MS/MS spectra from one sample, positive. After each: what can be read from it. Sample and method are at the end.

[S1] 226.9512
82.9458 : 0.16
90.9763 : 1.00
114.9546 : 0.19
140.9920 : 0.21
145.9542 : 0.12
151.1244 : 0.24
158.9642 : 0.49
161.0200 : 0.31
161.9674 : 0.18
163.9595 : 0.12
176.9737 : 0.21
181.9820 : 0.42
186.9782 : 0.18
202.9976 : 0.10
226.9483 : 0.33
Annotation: Likely inorganic or metal-containing ion. This scan alone may not settle the call. Confidence 0.78. Observed at 9.5 min.

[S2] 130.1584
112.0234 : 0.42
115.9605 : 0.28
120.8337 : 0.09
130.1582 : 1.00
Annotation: Best ion formula, uncertain: C8H20N+. Observed at 9.2 min.

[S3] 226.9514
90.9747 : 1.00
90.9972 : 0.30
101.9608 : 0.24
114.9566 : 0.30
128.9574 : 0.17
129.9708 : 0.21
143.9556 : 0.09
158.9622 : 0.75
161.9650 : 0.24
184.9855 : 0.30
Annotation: Reads as salt cluster ion (C3H3O6Na4+). This scan alone may not settle the call. Confidence 0.95. Observed at 9.5 min.

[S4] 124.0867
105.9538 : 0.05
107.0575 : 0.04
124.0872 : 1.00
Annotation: Composition C6H10N3+; not identified further. This scan alone may not settle the call. Observed at 9.7 min.

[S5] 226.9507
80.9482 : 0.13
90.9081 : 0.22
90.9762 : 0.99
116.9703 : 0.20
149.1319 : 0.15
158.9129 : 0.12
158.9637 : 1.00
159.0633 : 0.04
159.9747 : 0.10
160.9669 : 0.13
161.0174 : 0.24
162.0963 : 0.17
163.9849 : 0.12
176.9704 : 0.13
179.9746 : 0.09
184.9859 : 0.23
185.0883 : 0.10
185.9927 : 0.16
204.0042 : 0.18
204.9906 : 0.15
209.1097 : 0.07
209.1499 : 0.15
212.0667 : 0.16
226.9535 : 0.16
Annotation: Reads as salt cluster ion (C3HO4F3Na3+). This scan alone may not settle the call. Confidence 0.95. Observed at 9.7 min.

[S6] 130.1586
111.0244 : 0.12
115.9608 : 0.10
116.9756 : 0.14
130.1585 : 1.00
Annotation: Best ion formula, uncertain: C8H20N+. Observed at 9.7 min.

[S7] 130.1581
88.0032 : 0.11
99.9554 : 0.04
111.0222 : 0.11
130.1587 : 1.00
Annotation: Best ion formula, uncertain: C8H20N+. This scan alone may not settle the call. Observed at 9.3 min.

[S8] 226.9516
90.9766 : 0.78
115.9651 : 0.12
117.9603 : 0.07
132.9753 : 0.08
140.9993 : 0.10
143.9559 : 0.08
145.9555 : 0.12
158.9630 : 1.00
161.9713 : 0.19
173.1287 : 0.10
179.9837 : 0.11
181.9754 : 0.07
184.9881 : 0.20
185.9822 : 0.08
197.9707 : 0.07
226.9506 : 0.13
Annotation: Likely inorganic or metal-containing ion. Confidence 0.80. Observed at 9.7 min.

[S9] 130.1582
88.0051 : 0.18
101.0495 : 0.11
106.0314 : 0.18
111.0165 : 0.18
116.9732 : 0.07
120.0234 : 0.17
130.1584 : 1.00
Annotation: Best ion formula, uncertain: C8H20N+. This scan alone may not settle the call. Observed at 9.5 min.

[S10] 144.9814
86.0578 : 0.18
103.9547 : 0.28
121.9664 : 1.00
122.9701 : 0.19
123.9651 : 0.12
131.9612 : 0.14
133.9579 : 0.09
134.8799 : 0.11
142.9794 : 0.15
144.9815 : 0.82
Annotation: Likely inorganic or metal-containing ion. Confidence 0.80. Observed at 9.7 min.

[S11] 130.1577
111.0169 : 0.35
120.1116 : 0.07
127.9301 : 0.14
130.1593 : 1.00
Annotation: Best ion formula, uncertain: C8H20N+. This scan alone may not settle the call. Observed at 9.2 min.

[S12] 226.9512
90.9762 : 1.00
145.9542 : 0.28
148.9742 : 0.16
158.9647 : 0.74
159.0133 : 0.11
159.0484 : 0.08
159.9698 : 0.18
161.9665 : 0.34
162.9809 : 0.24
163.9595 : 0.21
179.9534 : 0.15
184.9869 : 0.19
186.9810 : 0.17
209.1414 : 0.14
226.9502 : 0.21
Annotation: Reads as salt cluster ion (C3H3O6Na4+). This scan alone may not settle the call. Confidence 0.95. Observed at 9.3 min.

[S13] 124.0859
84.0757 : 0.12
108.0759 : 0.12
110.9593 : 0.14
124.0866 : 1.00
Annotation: Best ion formula, uncertain: C6H10N3+. This scan alone may not settle the call. Observed at 9.7 min.

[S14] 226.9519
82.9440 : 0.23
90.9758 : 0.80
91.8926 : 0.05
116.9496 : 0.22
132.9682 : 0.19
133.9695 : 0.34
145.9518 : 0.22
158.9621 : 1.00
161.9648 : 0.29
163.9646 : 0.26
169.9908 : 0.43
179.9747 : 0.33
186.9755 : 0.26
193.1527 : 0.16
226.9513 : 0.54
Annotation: Likely inorganic or metal-containing ion. This scan alone may not settle the call. Confidence 0.78. Observed at 9.3 min.

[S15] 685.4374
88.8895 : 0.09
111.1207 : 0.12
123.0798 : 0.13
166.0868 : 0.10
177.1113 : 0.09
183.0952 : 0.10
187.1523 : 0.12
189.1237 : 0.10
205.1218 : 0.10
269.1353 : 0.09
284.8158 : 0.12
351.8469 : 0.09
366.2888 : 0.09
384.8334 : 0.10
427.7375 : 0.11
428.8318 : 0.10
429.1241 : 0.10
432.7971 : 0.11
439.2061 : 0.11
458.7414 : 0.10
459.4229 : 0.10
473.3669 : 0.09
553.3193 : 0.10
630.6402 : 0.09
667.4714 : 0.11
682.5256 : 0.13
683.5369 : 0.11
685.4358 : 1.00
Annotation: Composition C42H63NaO4P+; not identified further. Another ion of the same compound would help confirm this. Observed at 9.1 min.

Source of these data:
Species: Homo sapiens
Acquired on: maXis
Study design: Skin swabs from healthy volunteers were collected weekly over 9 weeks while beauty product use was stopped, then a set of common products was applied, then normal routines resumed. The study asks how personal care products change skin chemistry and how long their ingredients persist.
Material: skin swab, Arm
Time: week 8
Method: C18 positive ESI, maXis Q-TOF
Treatment: personal products resumed
Clinical group: healthy
Study: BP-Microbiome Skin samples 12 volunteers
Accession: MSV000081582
